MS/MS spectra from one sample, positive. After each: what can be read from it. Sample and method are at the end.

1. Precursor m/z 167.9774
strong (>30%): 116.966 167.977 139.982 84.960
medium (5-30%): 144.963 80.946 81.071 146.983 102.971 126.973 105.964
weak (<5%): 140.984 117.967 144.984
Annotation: Reads as inorganic or metal-containing ion. tR 14 s.

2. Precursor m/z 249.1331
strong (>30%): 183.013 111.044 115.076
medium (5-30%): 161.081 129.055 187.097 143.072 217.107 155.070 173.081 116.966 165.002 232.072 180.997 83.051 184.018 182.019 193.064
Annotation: Precursor loses CH4O to 217.107. By mass alone: 161.081 C7H13O4+, 129.055 C6H9O3+, 115.076 C6H11O2+. tR 55 s.

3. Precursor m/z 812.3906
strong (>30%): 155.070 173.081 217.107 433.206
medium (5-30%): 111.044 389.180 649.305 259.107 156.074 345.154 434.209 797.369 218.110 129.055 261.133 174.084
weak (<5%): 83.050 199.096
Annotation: By mass alone: 129.055 C6H9O3+, 111.044 C6H7O2+. tR 283 s.

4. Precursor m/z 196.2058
strong (>30%): 196.206 [C13H26N+ precursor]
medium (5-30%): 114.128 [C7H16N+ (*N(C)C1CCCCC1)] 83.086 [C6H11+ (*C1CCCCC1)]
weak (<5%): 115.131 95.087
Annotation: [M+H]+ of C13H25N, probably N,N-Dicyclohexylmethylamine, CN(C1CCCCC1)C1CCCCC1. tR 363 s.
Chance of each structure for C13H25N [M+H]+: N,N-Dicyclohexylmethylamine, CN(C1CCCCC1)C1CCCCC1 88% | N-hept-6-enylcyclohexanamine, C=CCCCCCNC1CCCCC1 5% | something else 7%

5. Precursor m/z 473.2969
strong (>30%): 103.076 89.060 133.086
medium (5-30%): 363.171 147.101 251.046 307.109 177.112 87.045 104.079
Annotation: By mass alone: 103.076 C5H11O2+, 89.060 C4H9O2+. Commonly read as 89.060 (polyethylene glycol unit), though other structures fit. tR 522 s.

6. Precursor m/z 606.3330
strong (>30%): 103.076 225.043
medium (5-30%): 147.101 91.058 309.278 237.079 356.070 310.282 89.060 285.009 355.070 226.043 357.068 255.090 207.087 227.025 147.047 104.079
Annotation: By mass alone: 103.076 C5H11O2+, 89.060 C4H9O2+. tR 528 s.

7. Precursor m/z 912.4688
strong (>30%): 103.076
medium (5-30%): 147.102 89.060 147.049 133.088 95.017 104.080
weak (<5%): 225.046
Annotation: By mass alone: 103.076 C5H11O2+, 89.060 C4H9O2+. tR 641 s.

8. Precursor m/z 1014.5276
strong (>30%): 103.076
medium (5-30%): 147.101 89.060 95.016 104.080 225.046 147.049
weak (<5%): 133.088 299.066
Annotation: By mass alone: 103.076 C5H11O2+, 89.060 C4H9O2+. tR 644 s.

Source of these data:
Source: Homo sapiens
Instrument: Q Exactive
Preparation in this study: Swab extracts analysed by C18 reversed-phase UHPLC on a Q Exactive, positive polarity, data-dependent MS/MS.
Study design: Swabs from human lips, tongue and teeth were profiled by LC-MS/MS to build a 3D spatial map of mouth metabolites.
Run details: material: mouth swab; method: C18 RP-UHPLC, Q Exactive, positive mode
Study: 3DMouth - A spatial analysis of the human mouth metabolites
